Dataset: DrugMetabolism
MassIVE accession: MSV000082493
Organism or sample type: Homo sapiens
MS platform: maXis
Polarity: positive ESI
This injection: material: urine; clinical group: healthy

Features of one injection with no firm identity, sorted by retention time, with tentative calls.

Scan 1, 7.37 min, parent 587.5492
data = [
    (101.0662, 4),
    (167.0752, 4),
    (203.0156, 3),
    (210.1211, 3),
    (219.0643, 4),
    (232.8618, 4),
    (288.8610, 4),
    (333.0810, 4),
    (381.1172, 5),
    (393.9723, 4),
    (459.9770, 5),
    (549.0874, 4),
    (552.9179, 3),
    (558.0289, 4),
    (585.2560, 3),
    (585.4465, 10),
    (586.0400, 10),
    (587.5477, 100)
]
Composition C36H72N2NaO2+; not identified further. This ion alone may not settle the call.

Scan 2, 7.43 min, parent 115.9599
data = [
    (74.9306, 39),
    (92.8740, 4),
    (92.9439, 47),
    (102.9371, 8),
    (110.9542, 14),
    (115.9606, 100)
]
Reads as inorganic or metal-containing ion.

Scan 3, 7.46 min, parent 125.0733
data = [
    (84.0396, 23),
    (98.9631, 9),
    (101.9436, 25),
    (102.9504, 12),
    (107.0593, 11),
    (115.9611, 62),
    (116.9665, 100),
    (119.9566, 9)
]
Reads as inorganic or metal-containing ion.

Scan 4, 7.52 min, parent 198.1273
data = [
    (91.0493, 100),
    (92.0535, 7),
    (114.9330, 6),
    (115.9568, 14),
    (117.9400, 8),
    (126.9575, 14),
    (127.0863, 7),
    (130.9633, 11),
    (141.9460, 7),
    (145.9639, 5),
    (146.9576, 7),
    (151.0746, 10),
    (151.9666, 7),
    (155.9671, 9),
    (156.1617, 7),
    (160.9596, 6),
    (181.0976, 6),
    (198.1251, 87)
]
Composition C14H16N+; not identified further. A better scan would help confirm this. Some main peaks are unassigned, so the spectrum may be mixed.

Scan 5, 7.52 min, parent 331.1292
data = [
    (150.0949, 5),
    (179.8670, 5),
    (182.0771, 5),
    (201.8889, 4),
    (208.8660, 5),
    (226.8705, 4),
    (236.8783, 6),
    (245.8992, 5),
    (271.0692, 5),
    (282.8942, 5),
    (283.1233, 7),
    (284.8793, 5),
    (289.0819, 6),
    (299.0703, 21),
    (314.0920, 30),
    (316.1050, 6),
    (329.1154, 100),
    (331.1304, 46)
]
Ion formula probably C23H17F2+.

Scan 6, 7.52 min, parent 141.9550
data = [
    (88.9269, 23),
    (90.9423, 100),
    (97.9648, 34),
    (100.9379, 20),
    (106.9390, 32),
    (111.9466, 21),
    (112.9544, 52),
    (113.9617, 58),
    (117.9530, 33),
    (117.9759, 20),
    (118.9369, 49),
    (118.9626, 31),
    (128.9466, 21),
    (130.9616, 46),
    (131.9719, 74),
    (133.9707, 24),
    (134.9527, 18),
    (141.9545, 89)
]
Reads as inorganic or metal-containing ion. A better scan would help confirm this.

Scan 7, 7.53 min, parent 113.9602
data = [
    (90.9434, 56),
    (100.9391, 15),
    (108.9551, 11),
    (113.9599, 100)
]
Reads as inorganic or metal-containing ion.

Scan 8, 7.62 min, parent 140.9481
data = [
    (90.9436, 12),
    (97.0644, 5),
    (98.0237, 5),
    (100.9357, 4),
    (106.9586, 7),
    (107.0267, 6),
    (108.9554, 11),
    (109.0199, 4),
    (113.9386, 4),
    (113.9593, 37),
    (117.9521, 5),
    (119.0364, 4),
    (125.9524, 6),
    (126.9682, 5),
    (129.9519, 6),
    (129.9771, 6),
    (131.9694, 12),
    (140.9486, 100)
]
Reads as inorganic or metal-containing ion. A better scan would help confirm this.
